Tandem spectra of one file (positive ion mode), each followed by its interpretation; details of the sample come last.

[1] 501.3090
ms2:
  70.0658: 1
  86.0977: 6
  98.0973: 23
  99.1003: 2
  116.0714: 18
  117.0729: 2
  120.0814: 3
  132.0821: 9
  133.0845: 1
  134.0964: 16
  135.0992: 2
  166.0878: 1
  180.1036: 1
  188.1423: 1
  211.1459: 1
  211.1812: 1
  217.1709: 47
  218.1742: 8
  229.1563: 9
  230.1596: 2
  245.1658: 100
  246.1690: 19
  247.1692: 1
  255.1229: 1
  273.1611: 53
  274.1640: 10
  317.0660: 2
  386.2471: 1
Small ions: 132.0821 C9H10N+, 116.0714 C5H10NO2+, 98.0973 C6H12N+, 86.0977 C5H12N+. Formula: undetermined. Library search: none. tR 4.5 min.

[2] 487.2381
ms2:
  119.0867: 2
  145.1022: 3
  147.1178: 2
  159.1181: 4
  166.0864: 2
  173.1335: 2
  182.0815: 8
  211.1486: 3
  225.1648: 2
  227.1440: 2
  229.1608: 3
  241.1615: 2
  245.1550: 4
  251.1387: 2
  253.1940: 3
  259.1696: 7  # C17H23O2+
  283.2061: 2
  295.1669: 11
  301.2176: 3
  317.2269: 3
  335.2375: 12
  336.2406: 3
  353.2489: 41  # C21H37O2S+ loss of C3H2O6
  354.2523: 12
  359.1609: 3
  371.2591: 100  # C21H39O3S+ loss of C3O5
  372.2625: 26
  373.2654: 4
Best ion formula, uncertain: C24H39O8S+. tR 4.6 min.
Chance of each structure for C24H38O8S [M+H]+: CC(CCC(=O)O)C1CCC2C3C(OS(=O)(=O)O)CC4CC(=O)CCC4(C)C3CC(O)C12C (22%); CC(CCC(=O)O)C1CCC2C3C(O)C=C4CC(OS(=O)(=O)O)CCC4(C)C3CC(O)C12C (in silico) (3%); something else (75%)

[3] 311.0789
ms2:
  65.0396: 1
  92.0493: 23  # C6H6N+
  93.0547: 2
  108.0439: 47  # C6H6NO+
  109.0466: 3
  110.0601: 1
  124.0501: 2
  125.0567: 1
  126.0650: 1
  127.0489: 5
  141.0527: 4
  154.0603: 11  # C6H8N3O2+ loss of C6H7NO2S
  155.0676: 7
  156.0101: 37
  156.0757: 100  # C6H10N3O2+ loss of C6H5NO2S
  157.0141: 2
  157.0489: 2
  157.0792: 6
  158.0063: 1
  173.0576: 10  # C6H9N2O4+ loss of C6H6N2S
  218.0213: 9
  230.0788: 5
  245.1019: 12  # C12H13N4O2+ loss of H2O2S
  311.0791: 13  # precursor
Likely Sulfadimethoxine, COc1cc(NS(=O)(=O)c2ccc(N)cc2)nc(OC)n1 (C12H14N4O4S, [M+H]+). Class: Benzene and substituted derivatives. tR 4.0 min.
Chance of each structure for C12H14N4O4S [M+H]+: Sulfadimethoxine, COc1cc(NS(=O)(=O)c2ccc(N)cc2)nc(OC)n1 (79%); sulphamoprine, COc1cc(OC)nc(NS(=O)(=O)c2ccc(N)cc2)n1 (9%); Sulfadoxine, COc1ncnc(NS(=O)(=O)c2ccc(N)cc2)c1OC (5%); something else (7%)

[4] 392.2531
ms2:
  86.0966: 67  # C5H12N+
  93.0700: 8  # C7H9+
  105.0681: 10
  120.0806: 100  # C8H10N+
  121.1009: 10  # C9H13+
  129.0676: 7  # C5H9N2O2+
  149.0595: 22  # C9H9O2+
  166.0876: 8  # C9H12NO2+
  175.0747: 10  # C11H11O2+
  195.0659: 9  # C10H11O4+ loss of C11H23N3
  199.1796: 17  # C11H23N2O+ loss of C10H11NO3
  201.0929: 8  # C13H13O2+ loss of C8H21N3O2
  215.1084: 7  # C14H15O2+ loss of C7H19N3O2
  225.1632: 11  # C17H21+ loss of C4H13N3O4
  233.1659: 19  # C14H21N2O+ loss of C7H13NO3
  253.1595: 12  # C18H21O+ loss of C3H13N3O3
  271.1690: 15  # C18H23O2+ loss of C3H11N3O2
  279.1695: 20  # C15H23N2O3+ loss of C6H11NO
  297.0738: 57
  298.0772: 13
  314.0764: 12
  342.2408: 22  # C17H32N3O4+ loss of C4H2
  357.0952: 80
  358.0989: 18
  359.2667: 18
  360.2550: 12
  375.2576: 8
  377.2784: 53
Likely formula C21H33N3O4 ([M+H]+, ion C21H34N3O4+). A better scan would help confirm this. tR 3.8 min.
Chance of each structure for C21H33N3O4 [M+H]+: Leu-Phe-Leu, CC(C)CC(N)C(=O)NC(Cc1ccccc1)C(=O)NC(CC(C)C)C(=O)O (12%); Ile-Phe-Leu, CCC(C)C(N)C(=O)NC(Cc1ccccc1)C(=O)NC(CC(C)C)C(=O)O (9%); Phe-Leu-Leu, CC(C)CC(NC(=O)C(CC(C)C)NC(=O)C(N)Cc1ccccc1)C(=O)O (7%); Phe-Leu-Ile, CCC(C)C(NC(=O)C(CC(C)C)NC(=O)C(N)Cc1ccccc1)C(=O)O (6%); Phe-Ile-Leu, CCC(C)C(NC(=O)C(N)Cc1ccccc1)C(=O)NC(CC(C)C)C(=O)O (5%); something else (61%)

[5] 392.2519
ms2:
  86.0960: 28  # C5H12N+
  93.0704: 4
  103.0545: 4
  107.0842: 3
  110.0711: 4
  120.0803: 100  # C8H10N+
  121.0836: 11
  132.1027: 3
  137.0591: 8  # C8H9O2+
  147.0805: 4
  151.0762: 3
  161.0581: 3
  162.0548: 3
  173.0959: 3
  175.0743: 4
  201.0900: 5
  215.1058: 4
  233.1626: 20
  234.1684: 6
  243.1741: 8  # C17H23O+ loss of C4H11N3O3
  245.1860: 4  # C12H25N2O3+ loss of C9H9NO
  271.1682: 9
  285.1096: 6
  327.1184: 4
  342.2390: 6  # C17H32N3O4+ loss of C4H2
  344.1117: 6
  359.2683: 8
  377.2768: 6
[M+H]+ of C21H33N3O4; a weak lead is Phe-Leu-Ile, CCC(C)C(NC(=O)C(CC(C)C)NC(=O)C(N)Cc1ccccc1)C(=O)O or something close to it. tR 3.9 min.

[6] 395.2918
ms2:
  70.0662: 23  # C4H8N+
  72.0823: 24  # C4H10N+
  126.0925: 48  # C7H12NO+
  143.0857: 23  # C11H11+
  143.1186: 35  # C7H15N2O+
  147.0807: 51  # C10H11O+
  151.0756: 46  # C9H11O2+
  161.0974: 25  # C11H13O+
  163.0758: 31  # C10H11O2+
  175.0764: 27  # C11H11O2+
  175.1115: 24  # C12H15O+
  185.0966: 30  # C13H13O+
  189.0905: 24  # C12H13O2+
  208.1337: 50  # C12H18NO2+ loss of C10H21NO2
  225.1601: 28  # C12H21N2O2+ loss of C10H18O2
  245.1916: 58  # C17H25O+ loss of C5H14N2O3
  255.1756: 31
  263.2030: 29  # C17H27O2+ loss of C5H12N2O2
  273.1838: 32  # C13H25N2O4+ loss of C9H14
  330.2448: 65  # C21H32NO2+ loss of CH7NO2
  344.2589: 23
  359.2716: 36  # C22H35N2O2+ loss of 2 H2O
  360.2571: 30  # C22H34NO3+ loss of H2O + NH3
  361.2852: 27
  362.2697: 56
  377.2807: 47  # C22H37N2O3+ loss of H2O
  379.2972: 100
  380.2941: 25
Likely formula C22H38N2O4 ([M+H]+, ion C22H39N2O4+). A better scan would help confirm this. tR 4.9 min.

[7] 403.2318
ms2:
  95.0884: 2
  105.0701: 4
  120.0807: 3
  121.1022: 2
  123.0821: 2
  133.1022: 5  # C10H13+
  135.0797: 2
  135.1165: 2
  145.1023: 5  # C11H13+
  149.0947: 2
  157.1010: 3
  159.1181: 4  # C12H15+
  167.1073: 2
  175.1139: 3
  197.1333: 2
  199.1502: 2
  211.1490: 3
  227.1421: 2
  239.1788: 2
  331.2097: 100
  332.2120: 18
  333.2216: 2
  335.2376: 3
  351.2327: 2
  353.2482: 11
  369.2412: 2
  371.2601: 4
  403.2314: 78  # precursor
Likely formula C18H36O8 ([M+Na]+, ion C18H36NaO8+). tR 4.4 min.
Chance of each structure for C18H36O8 [M+Na]+: CC(O)COC(C)COC(C)COC(C)COC(C)COCCC(=O)O (30%); CCC(C)COCCOCCOCCOCCOCCOCCC(=O)O (12%); CC(O)COC(C)COC(C)COC(C)COC(C)COC(C)C(=O)O (in silico) (3%); something else (55%)

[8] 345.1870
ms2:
  79.0549: 2
  81.0703: 2
  84.0808: 3
  93.0703: 3
  95.0859: 2
  107.0491: 3
  107.0850: 4
  109.1013: 4
  110.0691: 2
  121.0995: 3
  123.0793: 3
  130.0660: 2
  135.1171: 5  # C10H15+
  138.1277: 5
  139.1087: 2
  145.1008: 4  # C11H13+
  147.1157: 5
  163.1108: 2
  171.1173: 2
  184.0441: 3
  204.1732: 8
  215.1262: 3
  222.1245: 3
  222.1843: 5
  267.2045: 17
  273.1660: 100  # C12H26NaO5+ loss of C3H4O2
  274.1688: 12
  345.1859: 78  # precursor
Likely formula C15H30O7 ([M+Na]+, ion C15H30NaO7+). A better scan would help confirm this. tR 3.9 min.
Chance of each structure for C15H30O7 [M+Na]+: CCCCOCCOCCOCCOCCOCCC(=O)O (33%); something else (67%)

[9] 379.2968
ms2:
  81.0706: 13  # C6H9+
  109.1018: 11  # C8H13+
  129.0705: 15  # C10H9+
  135.0809: 14  # C9H11O+
  143.0861: 13  # C11H11+
  147.0809: 48  # C10H11O+
  151.0760: 27  # C9H11O2+
  157.1020: 15  # C12H13+
  161.0967: 22  # C11H13O+
  163.0761: 41  # C10H11O2+
  165.0913: 10  # C10H13O2+
  171.1176: 14  # C13H15+
  175.0759: 38  # C11H11O2+
  175.1123: 26  # C12H15O+
  185.0968: 17  # C13H13O+ loss of C9H26N2O2
  189.0916: 14  # C12H13O2+ loss of C10H26N2O
  189.1280: 12  # C13H17O+ loss of C9H22N2O2
  199.1122: 11  # C14H15O+ loss of C8H24N2O2
  203.1074: 18  # C13H15O2+ loss of C9H24N2O
  227.1802: 20
  245.1908: 37  # C17H25O+ loss of C5H14N2O2
  255.1753: 21
  273.1858: 37
  290.2126: 16  # C18H28NO2+ loss of C4H11NO
  344.2595: 100  # C22H34NO2+ loss of H2O + NH3
  345.2630: 22
  361.2857: 90  # C22H37N2O2+ loss of H2O
  362.2885: 19
Best ion formula, uncertain: C22H39N2O3+. tR 4.9 min.

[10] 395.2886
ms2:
  86.0964: 26  # C5H12N+
  107.0861: 16  # C8H11+
  120.0810: 79  # C8H10N+
  121.0844: 23
  121.1002: 34  # C9H13+
  129.0698: 17  # C10H9+
  131.0850: 14  # C10H11+
  147.0802: 28  # C10H11O+
  151.0732: 16  # C4H11N2O4+
  163.0734: 14
  173.0955: 17  # C12H13O+
  175.0746: 24  # C11H11O2+
  187.1119: 17  # C13H15O+
  201.0908: 35  # C13H13O2+ loss of C9H26N2O2
  203.1074: 13  # C13H15O2+ loss of C9H24N2O2
  215.1055: 18  # C14H15O2+ loss of C8H24N2O2
  225.1607: 13  # C12H21N2O2+ loss of C10H18O2
  243.1737: 24
  253.1591: 27
  271.1681: 50  # C13H23N2O4+ loss of C9H16
  288.1929: 15
  342.2423: 64  # C22H32NO2+ loss of 2 H2O + NH3
  343.2462: 15
  359.2677: 82  # C22H35N2O2+ loss of 2 H2O
  360.2617: 26
  377.2773: 100  # C22H37N2O3+ loss of H2O
  378.2802: 25
  395.2873: 28  # precursor
Likely formula C22H38N2O4 ([M+H]+, ion C22H39N2O4+). tR 3.9 min.
Chance of each structure for C22H38N2O4 [M+H]+: CCCCCC(O)C=CC1C(O)CC(=O)C1CC=CCC(=O)NCCCCN (in silico) (10%); something else (90%)

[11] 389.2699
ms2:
  105.0708: 25  # C8H9+
  107.0856: 27  # C8H11+
  119.0861: 29  # C9H11+
  121.1014: 27  # C9H13+
  133.1021: 29  # C10H13+
  135.1176: 28  # C10H15+
  145.1017: 50  # C11H13+
  147.1172: 45  # C11H15+
  157.1015: 33  # C12H13+
  159.1174: 68  # C12H15+
  161.1333: 33  # C12H17+
  171.1167: 29  # C13H15+
  185.1317: 34  # C14H17+
  197.1321: 34  # C15H17+ loss of C9H20O4
  199.1488: 27  # C15H19+ loss of C9H18O4
  209.1328: 26  # C16H17+ loss of C8H20O4
  211.1489: 35  # C16H19+ loss of C8H18O4
  215.1441: 27  # C15H19O+ loss of C9H18O3
  225.1634: 29  # C17H21+ loss of C7H16O4
  227.1438: 27  # C16H19O+ loss of C8H18O3
  229.1604: 27  # C16H21O+ loss of C8H16O3
  245.1545: 25  # C16H21O2+ loss of C8H16O2
  317.2275: 35  # C24H29+ loss of H8O4
  335.2380: 83  # C24H31O+ loss of 3 H2O
  353.2490: 100  # C24H33O2+ loss of 2 H2O
  354.2528: 36
  355.2638: 39
  371.2582: 35  # C24H35O3+ loss of H2O
[M+H-H2O]+ of C24H38O5; a weak lead is CC(CCC(=O)O)C1CCC2C3C(=O)C(O)C4CC(O)CCC4(C)C3CCC12C or something close to it. tR 5.0 min.
Chance of each structure: 3,12-Diketocholanic acid, CC(CCC(=O)O)C1CCC2C3CCC4CC(=O)CCC4(C)C3CC(=O)C12C as [M+H]+ (27%); CC(CCC(=O)O)C1CCC2C3C(=O)C(O)C4CC(O)CCC4(C)C3CCC12C as [M+H-H2O]+ (6%); 7-Ketodeoxycholic acid, CC(CCC(=O)O)C1CCC2C3C(=O)CC4CC(O)CCC4(C)C3CC(O)C12C as [M+H-H2O]+ (4%); 3,7-Diketocholanic acid, CC(CCC(=O)O)C1CCC2C3C(=O)CC4CC(=O)CCC4(C)C3CCC12C as [M+H]+ (3%); CC(CCC(=O)O)C1CCC2C3C(=O)CC4CC(O)CCC4(C)C3C(O)CC12C as [M+H-H2O]+ (3%); something else (57%)

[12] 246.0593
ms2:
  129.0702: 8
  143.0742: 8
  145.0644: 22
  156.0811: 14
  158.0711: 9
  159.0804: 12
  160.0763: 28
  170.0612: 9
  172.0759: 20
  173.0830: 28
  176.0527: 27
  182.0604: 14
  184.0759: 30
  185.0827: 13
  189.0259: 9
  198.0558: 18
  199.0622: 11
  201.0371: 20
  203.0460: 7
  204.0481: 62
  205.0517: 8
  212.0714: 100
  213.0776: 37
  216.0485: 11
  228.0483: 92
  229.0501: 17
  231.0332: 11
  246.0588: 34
Mass differences fit H2O to 228.0483, H2S to 212.0714, C2H2O to 204.0481, CH3NO to 201.0371. Formula candidates: C13H12NO2S+ (score 0.84, explains 96%). Assuming C13H12NO2S+: peaks explained: 228.0483 C13H10NOS+, 216.0485 C12H10NOS+, 212.0714 C13H10NO2+, 204.0481 C11H10NOS+, 201.0371 C12H9OS+, 198.0558 C12H8NO2+, 184.0759 C12H10NO+, 182.0604 C12H8NO+, 176.0527 C10H10NS+, 172.0759 C11H10NO+, 170.0612 C11H8NO+, 160.0763 C10H10NO+, 159.0804 C11H11O+, 156.0811 C11H10N+, 145.0644 C10H9O+, 129.0702 C10H9+. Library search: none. tR 4.3 min.

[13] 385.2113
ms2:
  86.0953: 7  # C5H12N+
  91.0546: 10  # C7H7+
  107.0490: 32  # C7H7O+
  107.0867: 8  # C8H11+
  108.0519: 7
  110.0663: 9
  120.0797: 31  # C8H10N+
  121.0651: 19  # C8H9O+
  132.0801: 7  # C9H10N+
  135.0810: 6  # C9H11O+
  144.0821: 6  # C10H10N+
  145.1020: 9  # C11H13+
  149.0588: 27  # C9H9O2+
  159.0897: 8
  166.0835: 6
  170.0586: 18
  181.0507: 7  # C9H9O4+
  185.1009: 5
  192.1021: 7  # C11H14NO2+ loss of C11H15NO2
  197.1286: 6  # C10H17N2O2+ loss of C12H12O2
  220.1324: 100  # C13H18NO2+ loss of C9H11NO2
  221.1355: 8
  237.1603: 39  # C13H21N2O2+ loss of C9H8O2
  238.1623: 10
  245.1171: 5  # C15H17O3+ loss of C7H12N2O
  255.1193: 8  # C20H15+ loss of C2H14N2O4
  383.1971: 11
  385.2141: 15  # precursor
The ion is C22H29N2O4+. A better scan would help confirm this. tR 3.9 min.

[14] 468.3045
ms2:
  83.0596: 2
  86.0967: 6  # C5H12N+
  97.1009: 2
  110.0711: 58  # C5H8N3+
  111.0728: 3
  120.0812: 19  # C8H10N+
  146.0613: 3
  156.0764: 100  # C6H10N3O2+
  157.0779: 9
  159.0905: 6
  164.0696: 3
  188.0715: 6  # C11H10NO2+
  199.1791: 7  # C11H23N2O+
  205.0955: 3
  213.1593: 5  # C11H21N2O2+
  227.1768: 3
  233.1651: 3
  245.1870: 3
  297.1233: 10
  420.2862: 4
  422.2985: 9  # C23H40N3O4+ loss of CH2O2
  423.2972: 3
  424.3165: 2
  448.3437: 3
  465.2002: 3
  466.1999: 3
  466.2903: 10
  468.3045: 61  # precursor
Best ion formula, uncertain: C24H42N3O6+. A better scan would help confirm this. tR 4.1 min.

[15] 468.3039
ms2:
  83.0597: 2
  86.0963: 3
  95.0607: 3
  99.0787: 2
  105.0700: 2
  110.0710: 68  # C5H8N3+
  111.0733: 5
  116.0706: 2
  120.0803: 2
  125.0952: 2
  137.0583: 2
  156.0761: 100  # C6H10N3O2+
  157.0778: 8
  169.1322: 2
  173.1295: 2
  180.1003: 2
  213.1587: 8  # C11H21N2O2+
  241.1524: 4
  277.2126: 2
  278.1832: 2
  297.1224: 2
  344.1709: 2
  345.1795: 8
  422.3002: 4
  465.1966: 19
  466.1997: 10
  466.2910: 5
  468.3033: 36  # precursor
Best ion formula, uncertain: C24H42N3O6+. tR 4.1 min.

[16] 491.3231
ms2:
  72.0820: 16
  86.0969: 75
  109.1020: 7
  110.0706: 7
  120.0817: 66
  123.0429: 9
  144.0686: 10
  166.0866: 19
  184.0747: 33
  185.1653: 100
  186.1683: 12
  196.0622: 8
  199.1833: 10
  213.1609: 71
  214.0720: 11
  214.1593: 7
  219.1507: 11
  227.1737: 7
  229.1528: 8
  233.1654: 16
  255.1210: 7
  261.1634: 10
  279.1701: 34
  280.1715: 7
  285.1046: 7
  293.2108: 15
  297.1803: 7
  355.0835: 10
Small ions: 120.0817 C8H10N+, 109.1020 C8H13+, 86.0969 C5H12N+, 72.0820 C4H10N+. Formula: undetermined. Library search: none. tR 4.2 min.

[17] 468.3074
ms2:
  86.0961: 4  # C5H12N+
  110.0717: 15  # C5H8N3+
  120.0817: 4  # C8H10N+
  124.0775: 5  # C7H10NO+
  152.0721: 5  # C8H10NO2+
  156.0779: 16  # C6H10N3O2+
  159.0912: 13  # C10H11N2+
  164.0719: 4  # C9H10NO2+
  168.0680: 6
  180.1021: 100  # C10H14NO2+
  181.1057: 5
  196.1445: 6  # C10H18N3O+
  197.1313: 7  # C15H17+
  200.1444: 3
  211.1450: 5  # C11H19N2O2+
  223.1552: 4  # C10H23O5+
  224.1393: 3
  272.1765: 4
  277.2139: 3
  297.1252: 14
  298.1320: 4
  303.1697: 12
  347.1595: 21
  385.0352: 4
  422.3020: 6  # C23H40N3O4+ loss of CH2O2
  466.1980: 4
  466.2927: 6
  468.3073: 22  # precursor
Best ion formula, uncertain: C24H42N3O6+. A better scan would help confirm this. tR 4.3 min.

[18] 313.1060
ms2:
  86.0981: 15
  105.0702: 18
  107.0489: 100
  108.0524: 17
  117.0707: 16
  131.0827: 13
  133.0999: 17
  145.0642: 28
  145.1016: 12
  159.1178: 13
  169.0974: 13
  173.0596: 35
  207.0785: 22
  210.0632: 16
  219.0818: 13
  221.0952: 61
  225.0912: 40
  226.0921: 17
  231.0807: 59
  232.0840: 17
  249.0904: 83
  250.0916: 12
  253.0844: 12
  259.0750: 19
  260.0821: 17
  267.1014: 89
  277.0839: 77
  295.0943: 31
Mass differences fit H2O to 295.0943, 2 H2O to 277.0839, CH2O2 to 267.1014, CH2O2 + H2O to 249.0904. Small ions: 159.1178 C12H15+, 145.1016 C11H13+, 117.0707 C9H9+, 105.0702 C8H9+, 86.0981 C5H12N+. Formula candidates: C10H21N2O7S+ (score 0.27, explains 92%). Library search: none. tR 3.9 min.

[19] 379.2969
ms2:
  72.0814: 16  # C4H10N+
  81.0708: 17  # C6H9+
  109.1015: 13  # C8H13+
  123.1176: 13  # C9H15+
  129.0707: 17  # C10H9+
  135.0811: 17  # C9H11O+
  147.0811: 49  # C10H11O+
  151.0758: 30  # C9H11O2+
  157.1021: 16  # C12H13+
  161.0970: 24  # C11H13O+
  163.0760: 45  # C10H11O2+
  171.1178: 18  # C13H15+
  175.0760: 38  # C11H11O2+
  175.1124: 26  # C12H15O+
  185.0970: 18  # C13H13O+ loss of C9H26N2O2
  189.0916: 15  # C12H13O2+ loss of C10H26N2O
  189.1281: 14  # C13H17O+ loss of C9H22N2O2
  203.1068: 18  # C13H15O2+ loss of C9H24N2O
  227.1802: 21
  245.1906: 41  # C17H25O+ loss of C5H14N2O2
  255.1757: 20
  273.1861: 34
  290.2121: 15  # C18H28NO2+ loss of C4H11NO
  344.2589: 100  # C22H34NO2+ loss of H2O + NH3
  345.2627: 23
  361.2858: 81  # C22H37N2O2+ loss of H2O
  362.2856: 19
  379.2965: 23  # precursor
Best ion formula, uncertain: C22H39N2O3+. tR 5.0 min.

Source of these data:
Species: Mus musculus
Acquired on: maXis
Preparation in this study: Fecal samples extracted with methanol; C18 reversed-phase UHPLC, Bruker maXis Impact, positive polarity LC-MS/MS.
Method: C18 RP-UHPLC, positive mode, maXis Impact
Extract: methanol
Material: feces
Project: SEED Mouse Fecal
Keywords: mouse, fecal, SEED
